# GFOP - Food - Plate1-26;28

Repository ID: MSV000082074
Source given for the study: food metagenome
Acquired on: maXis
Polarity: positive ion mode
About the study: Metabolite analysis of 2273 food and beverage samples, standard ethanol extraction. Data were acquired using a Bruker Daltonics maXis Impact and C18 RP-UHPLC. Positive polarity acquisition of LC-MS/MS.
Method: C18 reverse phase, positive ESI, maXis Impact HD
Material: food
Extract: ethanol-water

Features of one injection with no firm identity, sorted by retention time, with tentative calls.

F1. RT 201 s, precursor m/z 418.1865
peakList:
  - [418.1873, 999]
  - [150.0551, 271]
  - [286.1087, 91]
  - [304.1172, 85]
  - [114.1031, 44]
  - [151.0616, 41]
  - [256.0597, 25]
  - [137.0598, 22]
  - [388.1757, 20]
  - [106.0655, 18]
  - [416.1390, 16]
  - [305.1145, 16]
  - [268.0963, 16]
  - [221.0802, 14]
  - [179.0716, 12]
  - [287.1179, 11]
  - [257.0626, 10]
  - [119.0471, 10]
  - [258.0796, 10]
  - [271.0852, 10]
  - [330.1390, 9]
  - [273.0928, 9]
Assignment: Small ions: 151.0616 C6H7N4O+, 114.1031 C5H12N3+, 106.0655 C7H8N+. Formula: undetermined. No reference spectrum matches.

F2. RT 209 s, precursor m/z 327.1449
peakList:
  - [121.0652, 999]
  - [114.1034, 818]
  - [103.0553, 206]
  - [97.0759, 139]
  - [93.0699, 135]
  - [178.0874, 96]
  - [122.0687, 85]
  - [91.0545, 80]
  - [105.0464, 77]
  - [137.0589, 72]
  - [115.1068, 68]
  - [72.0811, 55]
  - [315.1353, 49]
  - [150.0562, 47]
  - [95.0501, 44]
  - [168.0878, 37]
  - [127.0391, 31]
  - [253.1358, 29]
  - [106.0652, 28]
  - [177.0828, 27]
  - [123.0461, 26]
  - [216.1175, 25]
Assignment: Small ions: 121.0652 C8H9O+, 97.0759 C5H9N2+, 93.0699 C7H9+, 91.0545 C7H7+, 72.0811 C4H10N+. Formula: undetermined. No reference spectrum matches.

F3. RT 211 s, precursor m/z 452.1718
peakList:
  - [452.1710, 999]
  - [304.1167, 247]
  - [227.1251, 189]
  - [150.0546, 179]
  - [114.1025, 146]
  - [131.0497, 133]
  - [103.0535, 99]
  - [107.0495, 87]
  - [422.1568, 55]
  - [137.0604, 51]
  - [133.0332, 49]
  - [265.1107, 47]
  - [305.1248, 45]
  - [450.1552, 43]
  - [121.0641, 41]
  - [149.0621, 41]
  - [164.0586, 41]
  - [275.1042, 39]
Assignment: Small ions: 137.0604 C8H9O2+, 114.1025 C5H12N3+, 107.0495 C7H7O+. Formula: undetermined. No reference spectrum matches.

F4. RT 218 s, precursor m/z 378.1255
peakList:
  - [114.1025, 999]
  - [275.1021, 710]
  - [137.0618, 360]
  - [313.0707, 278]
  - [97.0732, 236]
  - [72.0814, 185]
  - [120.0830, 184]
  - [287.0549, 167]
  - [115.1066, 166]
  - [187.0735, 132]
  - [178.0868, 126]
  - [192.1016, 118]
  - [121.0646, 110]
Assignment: Small ions: 121.0646 C8H9O+, 114.1025 C5H12N3+, 72.0814 C4H10N+. Formula: undetermined. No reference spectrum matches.

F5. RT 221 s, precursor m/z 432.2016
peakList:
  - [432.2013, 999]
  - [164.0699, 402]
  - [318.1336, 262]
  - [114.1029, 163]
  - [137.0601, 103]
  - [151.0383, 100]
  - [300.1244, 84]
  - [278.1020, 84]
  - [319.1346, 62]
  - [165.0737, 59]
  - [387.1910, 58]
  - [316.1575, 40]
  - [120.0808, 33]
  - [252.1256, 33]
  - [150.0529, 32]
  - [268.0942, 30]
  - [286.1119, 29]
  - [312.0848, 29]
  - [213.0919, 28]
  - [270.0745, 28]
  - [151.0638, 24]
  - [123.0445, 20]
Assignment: Small ions: 137.0601 C8H9O2+, 120.0808 C8H10N+, 114.1029 C5H12N3+. Formula: undetermined. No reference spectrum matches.

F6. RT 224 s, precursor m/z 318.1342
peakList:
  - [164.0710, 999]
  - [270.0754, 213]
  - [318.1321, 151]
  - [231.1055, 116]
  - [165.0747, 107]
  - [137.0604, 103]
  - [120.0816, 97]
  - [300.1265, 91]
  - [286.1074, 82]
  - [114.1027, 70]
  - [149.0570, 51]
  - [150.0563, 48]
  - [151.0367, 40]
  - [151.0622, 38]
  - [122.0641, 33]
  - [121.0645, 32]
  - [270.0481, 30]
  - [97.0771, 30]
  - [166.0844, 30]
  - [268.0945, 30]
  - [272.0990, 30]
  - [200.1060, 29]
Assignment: Best ion formula, uncertain: C17H20NO5+. (p = 0.72).
Fragment ions: 120.0816: C8H10N+ loss of C9H10O5 | 137.0604: C8H9O2+ loss of C9H11NO3 | 164.0710: C9H10NO2+ loss of C8H10O3 | 270.0754: C15H12NO4+ loss of C2H8O | 286.1074: C16H16NO4+ loss of CH4O | 318.1321: C17H20NO5+ (precursor)

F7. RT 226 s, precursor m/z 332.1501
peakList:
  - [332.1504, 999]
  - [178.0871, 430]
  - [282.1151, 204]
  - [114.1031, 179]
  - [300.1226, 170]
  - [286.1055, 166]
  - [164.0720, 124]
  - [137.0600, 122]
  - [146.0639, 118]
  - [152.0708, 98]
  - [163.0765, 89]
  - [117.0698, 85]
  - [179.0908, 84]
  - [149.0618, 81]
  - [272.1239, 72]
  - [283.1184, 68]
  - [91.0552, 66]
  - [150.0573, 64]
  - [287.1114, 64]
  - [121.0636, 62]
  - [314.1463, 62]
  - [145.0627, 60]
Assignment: Small ions: 152.0708 C8H10NO2+, 137.0600 C8H9O2+, 117.0698 C9H9+, 114.1031 C5H12N3+. Formula: undetermined. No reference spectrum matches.

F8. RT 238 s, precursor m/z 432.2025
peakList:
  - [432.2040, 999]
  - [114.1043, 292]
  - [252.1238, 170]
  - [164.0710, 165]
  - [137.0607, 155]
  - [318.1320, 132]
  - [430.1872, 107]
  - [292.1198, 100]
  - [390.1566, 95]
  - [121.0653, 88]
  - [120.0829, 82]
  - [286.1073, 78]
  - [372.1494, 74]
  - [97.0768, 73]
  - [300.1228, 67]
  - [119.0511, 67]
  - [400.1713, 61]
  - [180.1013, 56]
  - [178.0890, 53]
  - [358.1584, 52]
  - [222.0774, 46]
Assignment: Mass differences fit C3H6 to 390.1566. Small ions: 121.0653 C8H9O+. Formula: undetermined. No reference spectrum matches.

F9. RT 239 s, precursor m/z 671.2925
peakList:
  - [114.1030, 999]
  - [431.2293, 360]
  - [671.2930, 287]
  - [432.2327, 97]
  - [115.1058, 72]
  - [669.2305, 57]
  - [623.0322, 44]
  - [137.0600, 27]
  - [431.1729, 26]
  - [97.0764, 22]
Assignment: Best ion formula, uncertain: C32H47O15+. A better scan would help confirm this.

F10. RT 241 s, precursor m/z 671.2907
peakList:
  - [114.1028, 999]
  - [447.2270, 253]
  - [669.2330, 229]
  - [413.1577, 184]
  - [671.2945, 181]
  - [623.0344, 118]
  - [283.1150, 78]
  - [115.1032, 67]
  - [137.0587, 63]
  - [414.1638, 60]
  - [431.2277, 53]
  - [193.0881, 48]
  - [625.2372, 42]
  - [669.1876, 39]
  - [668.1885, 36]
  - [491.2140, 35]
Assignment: Ion formula C32H47O15+; adduct and structure open. A better scan would help confirm this.

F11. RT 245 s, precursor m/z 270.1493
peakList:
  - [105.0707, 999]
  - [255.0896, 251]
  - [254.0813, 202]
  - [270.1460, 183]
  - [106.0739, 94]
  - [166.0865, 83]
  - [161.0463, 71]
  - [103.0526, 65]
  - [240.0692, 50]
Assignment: Best ion formula, uncertain: C17H20NO2+. (p = 0.85).
Fragment ions: 105.0707: C8H9+ loss of C9H11NO2 | 166.0865: C9H12NO2+ loss of C8H8

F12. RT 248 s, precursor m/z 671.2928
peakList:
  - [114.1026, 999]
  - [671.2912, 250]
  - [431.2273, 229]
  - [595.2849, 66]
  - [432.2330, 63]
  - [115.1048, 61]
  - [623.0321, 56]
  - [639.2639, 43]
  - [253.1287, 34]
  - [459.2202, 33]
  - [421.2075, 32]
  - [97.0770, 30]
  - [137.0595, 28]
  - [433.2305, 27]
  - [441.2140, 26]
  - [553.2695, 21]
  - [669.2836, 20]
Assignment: Ion formula C32H47O15+; adduct and structure open. A better scan would help confirm this.

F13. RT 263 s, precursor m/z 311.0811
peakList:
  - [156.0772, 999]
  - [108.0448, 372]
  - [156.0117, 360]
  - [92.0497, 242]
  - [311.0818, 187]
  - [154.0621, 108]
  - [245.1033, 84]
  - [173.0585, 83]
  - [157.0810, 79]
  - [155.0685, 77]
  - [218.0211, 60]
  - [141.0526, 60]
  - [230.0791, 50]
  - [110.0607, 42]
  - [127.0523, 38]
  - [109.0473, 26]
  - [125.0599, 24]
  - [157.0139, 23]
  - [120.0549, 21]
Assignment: [M+H]+ of C12H14N4O4S, probably Sulfadimethoxine, COc1cc(NS(=O)(=O)c2ccc(N)cc2)nc(OC)n1. (p = 0.79).
Chance of each structure for C12H14N4O4S [M+H]+: Sulfadimethoxine, COc1cc(NS(=O)(=O)c2ccc(N)cc2)nc(OC)n1 (79%) | sulphamoprine, COc1cc(OC)nc(NS(=O)(=O)c2ccc(N)cc2)n1 (9%) | Sulfadoxine, COc1ncnc(NS(=O)(=O)c2ccc(N)cc2)c1OC (5%) | something else (7%)
Fragment ions: 92.0497: C6H6N+ from *c1ccc(N)cc1 | 108.0448: C6H6NO+ | 110.0607: C6H8NO+ | 154.0621: C6H8N3O2+ from *Nc1cc(OC)nc(OC)n1 | 156.0117: C6H6NO2S+ from *S(=O)(=O)c1ccc(N)cc1 | 156.0772: C6H10N3O2+ from *Nc1cc(OC)nc(OC)n1 | 245.1033: C12H13N4O2+ loss of H2O2S | 311.0818: C12H15N4O4S+ (precursor)

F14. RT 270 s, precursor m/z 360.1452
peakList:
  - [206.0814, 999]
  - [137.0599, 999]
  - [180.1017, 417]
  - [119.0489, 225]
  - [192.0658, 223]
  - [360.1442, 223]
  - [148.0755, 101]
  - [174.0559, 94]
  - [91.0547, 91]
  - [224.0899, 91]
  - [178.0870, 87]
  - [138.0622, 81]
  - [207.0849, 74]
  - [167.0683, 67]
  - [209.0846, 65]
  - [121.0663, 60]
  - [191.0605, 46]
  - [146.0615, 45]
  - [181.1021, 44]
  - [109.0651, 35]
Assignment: Likely formula C19H21NO6 ([M+H]+, ion C19H22NO6+). (p = 0.79).
Fragment ions: 91.0547: C7H7+ | 119.0489: C8H7O+ | 137.0599: C8H9O2+ | 148.0755: C9H10NO+ | 174.0559: C10H8NO2+ loss of C9H14O4 | 178.0870: C10H12NO2+ loss of C9H10O4 | 180.1017: C10H14NO2+ loss of C9H8O4 | 192.0658: C10H10NO3+ loss of C9H12O3 | 206.0814: C11H12NO3+ loss of C8H10O3 | 360.1442: C19H22NO6+ (precursor)

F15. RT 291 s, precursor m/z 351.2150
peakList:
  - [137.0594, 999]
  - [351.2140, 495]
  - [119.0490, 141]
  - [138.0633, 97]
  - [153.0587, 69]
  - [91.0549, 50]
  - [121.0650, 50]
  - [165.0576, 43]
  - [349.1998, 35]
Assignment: Best ion formula, uncertain: C18H32NaO5+. A better scan would help confirm this. (p = 0.66).
Fragment ions: 91.0549: C7H7+ | 119.0490: C8H7O+ | 121.0650: C8H9O+ | 137.0594: C8H9O2+ | 351.2140: C18H32NaO5+ (precursor)
